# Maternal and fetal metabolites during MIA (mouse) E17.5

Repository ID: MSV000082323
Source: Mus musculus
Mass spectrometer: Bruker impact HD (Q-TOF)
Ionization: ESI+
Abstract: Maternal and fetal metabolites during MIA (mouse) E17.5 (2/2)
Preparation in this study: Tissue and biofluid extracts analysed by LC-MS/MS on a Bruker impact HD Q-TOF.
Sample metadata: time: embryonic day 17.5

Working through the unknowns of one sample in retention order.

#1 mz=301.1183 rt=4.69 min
TOP (above 70% of base peak)	255.1121 [C15H15N2O2+], 301.1176 [C16H17N2O4+ precursor]
HIGH (30-70%)	256.0963 [C15H14NO3+]
MID (10-30%)	227.1166 [C14H15N2O+], 266.0769, 279.1320, 283.1010, 299.1405
LOW (below 10%)	111.0762, 165.0830, 168.0751, 173.0671, 183.0800 [C13H11O+], 192.0257, 196.0730, 199.0936, 225.0616, 229.1376, 243.1087, 273.0144, 299.1015, 299.1837
What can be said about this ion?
Ion C16H17N2O4+, likely [M+H]+ of C16H16N2O4; structure open.

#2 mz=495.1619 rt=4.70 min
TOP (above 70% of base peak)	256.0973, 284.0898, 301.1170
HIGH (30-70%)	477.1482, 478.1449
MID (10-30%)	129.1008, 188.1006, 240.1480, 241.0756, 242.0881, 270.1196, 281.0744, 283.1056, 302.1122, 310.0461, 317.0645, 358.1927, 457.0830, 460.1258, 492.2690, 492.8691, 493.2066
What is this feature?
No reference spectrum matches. No confident formula. Precursor loses H2O to 477.1482.

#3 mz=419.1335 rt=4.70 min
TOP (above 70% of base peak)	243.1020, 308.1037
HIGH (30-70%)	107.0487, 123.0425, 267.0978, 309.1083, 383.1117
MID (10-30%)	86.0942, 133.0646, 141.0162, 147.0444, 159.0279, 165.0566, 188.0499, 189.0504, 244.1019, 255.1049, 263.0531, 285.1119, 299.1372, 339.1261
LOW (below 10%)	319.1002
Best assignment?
Ion formula probably C21H23O9+. This ion alone may not settle the call.

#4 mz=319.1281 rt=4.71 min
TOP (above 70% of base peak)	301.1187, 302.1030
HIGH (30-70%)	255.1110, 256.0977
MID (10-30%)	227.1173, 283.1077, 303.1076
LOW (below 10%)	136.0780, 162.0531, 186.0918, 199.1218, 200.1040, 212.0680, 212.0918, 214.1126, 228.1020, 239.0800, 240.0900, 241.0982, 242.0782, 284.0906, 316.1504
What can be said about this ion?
Composition C16H19N2O5+; not identified further. This scan alone may not settle the call.

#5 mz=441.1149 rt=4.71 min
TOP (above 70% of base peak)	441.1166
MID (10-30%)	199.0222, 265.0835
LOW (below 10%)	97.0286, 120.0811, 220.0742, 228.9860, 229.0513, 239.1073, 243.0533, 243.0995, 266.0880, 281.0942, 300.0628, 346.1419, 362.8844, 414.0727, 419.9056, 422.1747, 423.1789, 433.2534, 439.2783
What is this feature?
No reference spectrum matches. No confident formula. Precursor loses C6H8O6 to 265.0835. Small ions: 97.0286 C5H5O2+.

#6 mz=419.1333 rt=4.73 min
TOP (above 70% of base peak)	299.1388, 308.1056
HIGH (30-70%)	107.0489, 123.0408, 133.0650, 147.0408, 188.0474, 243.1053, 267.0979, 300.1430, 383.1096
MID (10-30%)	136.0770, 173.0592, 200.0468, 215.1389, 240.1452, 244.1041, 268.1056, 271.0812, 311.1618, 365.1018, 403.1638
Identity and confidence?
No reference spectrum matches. No confident formula. Precursor loses 2 H2O to 383.1096, 3 H2O to 365.1018. Small ions: 107.0489 C7H7O+.

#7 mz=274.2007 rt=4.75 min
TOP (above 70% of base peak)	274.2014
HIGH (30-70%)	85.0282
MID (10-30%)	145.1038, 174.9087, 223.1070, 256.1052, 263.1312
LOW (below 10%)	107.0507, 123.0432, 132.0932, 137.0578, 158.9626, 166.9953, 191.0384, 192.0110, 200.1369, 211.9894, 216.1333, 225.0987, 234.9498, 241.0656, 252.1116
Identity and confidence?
Ion formula probably C14H28NO4+.

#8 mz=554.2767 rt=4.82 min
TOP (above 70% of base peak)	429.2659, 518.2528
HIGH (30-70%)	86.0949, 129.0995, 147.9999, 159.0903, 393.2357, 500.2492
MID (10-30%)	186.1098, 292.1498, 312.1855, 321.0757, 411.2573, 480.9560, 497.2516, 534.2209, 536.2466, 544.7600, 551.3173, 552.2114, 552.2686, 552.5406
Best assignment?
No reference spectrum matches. No confident formula. Precursor loses 2 H2O to 518.2528. Small ions: 159.0903 C10H11N2+. Often a marker: 159.0903 (tryptophan immonium); isomers are possible.
